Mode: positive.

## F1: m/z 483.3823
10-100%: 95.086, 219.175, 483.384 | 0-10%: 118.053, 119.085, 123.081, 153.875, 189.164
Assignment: Small ions: 123.081 C8H11O+, 119.085 C9H11+, 95.086 C7H11+. Candidate ion formulas, none certain: C32H51O3+, score 0.33. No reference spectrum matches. Elutes at 1258 s.

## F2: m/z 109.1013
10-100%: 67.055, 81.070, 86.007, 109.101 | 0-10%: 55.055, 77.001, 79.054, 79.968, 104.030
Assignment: Ion formula probably C8H13+. Estimated probability 0.63. Elutes at 1136 s.
Fragment ions: 55.055 C4H7+ (loss of C4H6); 67.055 C5H7+ (loss of C3H6); 81.070 C6H9+ (loss of C2H4); 109.101 C8H13+ precursor

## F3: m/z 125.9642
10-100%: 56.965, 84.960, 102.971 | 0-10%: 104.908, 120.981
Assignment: Reads as inorganic or metal-containing ion. Estimated probability 0.80. Elutes at 1372 s.

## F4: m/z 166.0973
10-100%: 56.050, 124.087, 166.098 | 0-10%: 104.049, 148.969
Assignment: Ion C8H12N3O+, likely [M+H]+ of C8H11N3O; structure open. A better scan would help confirm this. Estimated probability 0.85. Elutes at 1324 s.
Fragment ions: 56.050 C3H6N+; 104.049 C7H6N+ (loss of CH6N2O); 124.087 C6H10N3+ (loss of C2H2O); 166.098 C8H12N3O+ precursor

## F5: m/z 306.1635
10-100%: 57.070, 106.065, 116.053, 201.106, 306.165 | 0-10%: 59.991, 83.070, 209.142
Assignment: Likely buprofezin, CC(C)N1C(=O)N(c2ccccc2)CSC1=NC(C)(C)C (C16H23N3OS, [M+H]+). Estimated probability 0.83. Elutes at 1110 s.
Fragment ions: 57.070 C4H9+ from *C(C)(C)C; 59.991 CH2NS+; 106.065 C7H8N+; 116.053 C5H10NS+; 201.106 C9H17N2OS+; 306.165 C16H24N3OS+ precursor
Structure candidates for C16H23N3OS [M+H]+, most likely first: buprofezin, CC(C)N1C(=O)N(c2ccccc2)CSC1=NC(C)(C)C, p=0.83; none of these, p=0.17

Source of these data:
Sample origin: Camellia sinensis
Instrument: Thermo Q-Exactive Focus
This injection: treatment: Jin-jian tea; material: dark tea leaves; factory: Sichuan Ya 'an Tea Factory Co. Ltd; time: 1 years storage
Project: 20211130 LC-MS dataFiles ChineseDarkTeas Fungi
